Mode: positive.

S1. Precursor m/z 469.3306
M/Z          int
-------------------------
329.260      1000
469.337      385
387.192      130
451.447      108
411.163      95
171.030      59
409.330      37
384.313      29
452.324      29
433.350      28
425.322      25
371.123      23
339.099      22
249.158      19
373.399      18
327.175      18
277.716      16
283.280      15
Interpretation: Tentative composition C28H46NaO4+. A better scan would help confirm this. Some main peaks are unassigned, so the spectrum may be mixed. Observed at 1790 s.

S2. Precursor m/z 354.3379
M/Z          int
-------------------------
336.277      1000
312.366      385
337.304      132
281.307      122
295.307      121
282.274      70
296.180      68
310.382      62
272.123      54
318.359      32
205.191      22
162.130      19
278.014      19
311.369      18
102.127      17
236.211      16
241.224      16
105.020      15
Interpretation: Tentative composition C22H44NO2+. A better scan would help confirm this. Some main peaks are unassigned, so the spectrum may be mixed. Observed at 1792 s.

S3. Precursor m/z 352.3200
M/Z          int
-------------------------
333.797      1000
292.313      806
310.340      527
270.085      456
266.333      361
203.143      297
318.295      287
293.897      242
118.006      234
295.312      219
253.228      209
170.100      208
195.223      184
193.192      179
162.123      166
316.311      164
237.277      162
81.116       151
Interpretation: Tentative composition C20H43NNaO2+. This ion alone may not settle the call. Some main peaks are unassigned, so the spectrum may be mixed. Observed at 1793 s.

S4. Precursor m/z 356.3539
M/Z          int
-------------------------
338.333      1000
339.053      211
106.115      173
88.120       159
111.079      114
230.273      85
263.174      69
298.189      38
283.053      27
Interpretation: Ion formula C22H46NO2+; adduct and structure open. Some main peaks are unassigned, so the spectrum may be mixed. Observed at 1793 s.

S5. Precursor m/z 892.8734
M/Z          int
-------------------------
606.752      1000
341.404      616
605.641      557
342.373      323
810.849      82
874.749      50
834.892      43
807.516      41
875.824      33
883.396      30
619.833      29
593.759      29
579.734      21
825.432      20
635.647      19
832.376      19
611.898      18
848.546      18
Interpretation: Tentative composition C57H114NO5+. Observed at 1796 s.

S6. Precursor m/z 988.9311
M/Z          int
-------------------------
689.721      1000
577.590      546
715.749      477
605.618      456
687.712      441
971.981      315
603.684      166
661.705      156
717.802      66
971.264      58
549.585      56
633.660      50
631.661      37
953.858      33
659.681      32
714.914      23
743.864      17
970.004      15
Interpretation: Tentative composition C63H122NO6+. Observed at 1796 s.

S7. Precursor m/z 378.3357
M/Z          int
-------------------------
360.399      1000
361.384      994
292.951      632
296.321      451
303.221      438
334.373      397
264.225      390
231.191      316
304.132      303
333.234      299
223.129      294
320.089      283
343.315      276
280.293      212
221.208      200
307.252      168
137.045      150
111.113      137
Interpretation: Tentative composition C22H45NNaO2+. This ion alone may not settle the call. Some main peaks are unassigned, so the spectrum may be mixed. Observed at 1799 s.

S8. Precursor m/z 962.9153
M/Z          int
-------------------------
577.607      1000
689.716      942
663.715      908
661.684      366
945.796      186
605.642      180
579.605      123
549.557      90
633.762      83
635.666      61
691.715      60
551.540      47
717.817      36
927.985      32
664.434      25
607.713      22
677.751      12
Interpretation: Ion formula C61H120NO6+; adduct and structure open. A better scan would help confirm this. Observed at 1801 s.

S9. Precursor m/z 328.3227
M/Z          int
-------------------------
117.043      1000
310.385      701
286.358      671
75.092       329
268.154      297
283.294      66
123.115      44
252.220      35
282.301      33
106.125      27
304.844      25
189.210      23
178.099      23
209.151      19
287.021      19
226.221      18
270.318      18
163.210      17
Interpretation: Tentative composition C20H42NO2+. Some main peaks are unassigned, so the spectrum may be mixed. Observed at 1806 s.

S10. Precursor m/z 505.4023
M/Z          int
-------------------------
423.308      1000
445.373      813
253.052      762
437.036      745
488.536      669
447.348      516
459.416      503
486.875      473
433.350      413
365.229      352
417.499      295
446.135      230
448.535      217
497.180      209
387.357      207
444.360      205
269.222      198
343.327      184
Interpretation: Tentative composition C30H53N2O4+. A better scan would help confirm this. Some main peaks are unassigned, so the spectrum may be mixed. Observed at 1806 s.

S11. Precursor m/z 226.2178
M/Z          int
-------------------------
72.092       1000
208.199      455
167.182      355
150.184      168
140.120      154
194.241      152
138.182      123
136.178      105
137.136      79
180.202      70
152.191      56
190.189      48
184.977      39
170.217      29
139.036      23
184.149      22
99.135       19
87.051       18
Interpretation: Tentative composition C14H28NO+. A better scan would help confirm this. Observed at 1810 s.

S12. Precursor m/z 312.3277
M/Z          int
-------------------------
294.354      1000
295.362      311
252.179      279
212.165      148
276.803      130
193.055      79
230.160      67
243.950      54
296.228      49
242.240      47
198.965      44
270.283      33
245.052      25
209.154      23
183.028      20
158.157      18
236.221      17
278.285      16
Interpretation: Tentative composition C20H42NO+. A better scan would help confirm this. Some main peaks are unassigned, so the spectrum may be mixed. Observed at 1813 s.

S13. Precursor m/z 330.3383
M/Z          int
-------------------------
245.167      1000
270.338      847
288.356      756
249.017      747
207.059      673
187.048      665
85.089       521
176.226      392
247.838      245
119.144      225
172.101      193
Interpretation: Tentative composition C20H44NO2+. Some main peaks are unassigned, so the spectrum may be mixed. Observed at 1822 s.

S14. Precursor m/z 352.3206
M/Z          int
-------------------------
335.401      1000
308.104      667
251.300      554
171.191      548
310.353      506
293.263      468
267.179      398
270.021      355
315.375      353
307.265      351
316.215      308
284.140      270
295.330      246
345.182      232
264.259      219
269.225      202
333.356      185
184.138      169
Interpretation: Tentative composition C20H43NNaO2+. This ion alone may not settle the call. Some main peaks are unassigned, so the spectrum may be mixed. Observed at 1823 s.

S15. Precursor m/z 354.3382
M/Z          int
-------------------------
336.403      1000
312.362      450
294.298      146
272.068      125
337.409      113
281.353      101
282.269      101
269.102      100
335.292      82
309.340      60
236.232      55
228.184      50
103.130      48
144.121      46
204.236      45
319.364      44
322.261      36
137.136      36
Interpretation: Tentative composition C22H44NO2+. Some main peaks are unassigned, so the spectrum may be mixed. Observed at 1829 s.

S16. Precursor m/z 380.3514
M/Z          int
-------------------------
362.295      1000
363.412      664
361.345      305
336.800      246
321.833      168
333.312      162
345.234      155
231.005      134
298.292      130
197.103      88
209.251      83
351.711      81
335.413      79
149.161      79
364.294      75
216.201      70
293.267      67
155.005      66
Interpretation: Tentative composition C22H47NNaO2+. This ion alone may not settle the call. Some main peaks are unassigned, so the spectrum may be mixed. Observed at 1830 s.

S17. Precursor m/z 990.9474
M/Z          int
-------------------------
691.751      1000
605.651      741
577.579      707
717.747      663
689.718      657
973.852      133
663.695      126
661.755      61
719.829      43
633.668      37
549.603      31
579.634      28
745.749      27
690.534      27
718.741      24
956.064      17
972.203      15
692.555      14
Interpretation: Tentative composition C63H124NO6+. Observed at 1832 s.

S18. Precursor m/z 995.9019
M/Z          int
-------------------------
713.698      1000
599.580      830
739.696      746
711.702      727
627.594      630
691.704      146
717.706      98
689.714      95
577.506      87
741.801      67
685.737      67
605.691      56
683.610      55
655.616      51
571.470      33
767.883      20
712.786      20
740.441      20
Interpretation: Tentative composition C65H119O6+. A better scan would help confirm this. Observed at 1834 s.

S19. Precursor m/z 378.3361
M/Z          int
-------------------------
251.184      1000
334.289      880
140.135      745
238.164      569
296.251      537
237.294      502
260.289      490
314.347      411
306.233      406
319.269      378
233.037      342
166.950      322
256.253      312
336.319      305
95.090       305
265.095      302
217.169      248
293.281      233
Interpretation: Tentative composition C22H45NNaO2+. This ion alone may not settle the call. Some main peaks are unassigned, so the spectrum may be mixed. Observed at 1835 s.

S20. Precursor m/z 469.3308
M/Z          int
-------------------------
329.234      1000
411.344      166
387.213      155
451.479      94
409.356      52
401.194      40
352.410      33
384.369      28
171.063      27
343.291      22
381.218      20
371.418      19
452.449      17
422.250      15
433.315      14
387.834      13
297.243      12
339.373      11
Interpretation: Tentative composition C28H46NaO4+. A better scan would help confirm this. Some main peaks are unassigned, so the spectrum may be mixed. Observed at 1844 s.

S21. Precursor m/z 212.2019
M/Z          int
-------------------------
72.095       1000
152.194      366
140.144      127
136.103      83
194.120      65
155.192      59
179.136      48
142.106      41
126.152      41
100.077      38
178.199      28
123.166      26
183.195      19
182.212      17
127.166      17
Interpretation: C13H26NO+; most likely C13H25NO as [M+H]+. No structure assigned. Some main peaks are unassigned, so the spectrum may be mixed. Observed at 1845 s.

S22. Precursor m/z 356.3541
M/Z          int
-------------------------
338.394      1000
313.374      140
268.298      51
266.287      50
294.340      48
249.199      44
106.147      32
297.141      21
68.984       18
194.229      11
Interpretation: Ion formula C22H46NO2+; adduct and structure open. Some main peaks are unassigned, so the spectrum may be mixed. Observed at 1849 s.

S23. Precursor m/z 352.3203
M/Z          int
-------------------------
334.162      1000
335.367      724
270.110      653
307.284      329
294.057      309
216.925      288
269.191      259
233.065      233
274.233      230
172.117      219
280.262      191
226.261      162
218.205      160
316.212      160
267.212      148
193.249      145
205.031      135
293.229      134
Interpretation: Tentative composition C20H43NNaO2+. This ion alone may not settle the call. Some main peaks are unassigned, so the spectrum may be mixed. Observed at 1851 s.

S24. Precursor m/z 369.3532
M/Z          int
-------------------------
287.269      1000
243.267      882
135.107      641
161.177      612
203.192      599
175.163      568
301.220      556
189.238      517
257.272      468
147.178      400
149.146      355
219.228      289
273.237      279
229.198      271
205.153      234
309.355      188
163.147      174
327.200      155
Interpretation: Ion formula C27H45+; adduct and structure open. A better scan would help confirm this. Some main peaks are unassigned, so the spectrum may be mixed. Observed at 1853 s.

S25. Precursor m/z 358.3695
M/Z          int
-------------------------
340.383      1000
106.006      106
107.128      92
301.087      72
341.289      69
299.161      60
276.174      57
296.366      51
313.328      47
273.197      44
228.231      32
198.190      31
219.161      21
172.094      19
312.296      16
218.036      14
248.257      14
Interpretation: Tentative composition C22H48NO2+. Observed at 1859 s.

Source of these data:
Organism or sample type: Homo sapiens
MS platform: LTQ Orbitrap Velos
This injection: strain: HEK293T; material: cells; time: 48 h; treatment: viral protein orf7b plasmid
Data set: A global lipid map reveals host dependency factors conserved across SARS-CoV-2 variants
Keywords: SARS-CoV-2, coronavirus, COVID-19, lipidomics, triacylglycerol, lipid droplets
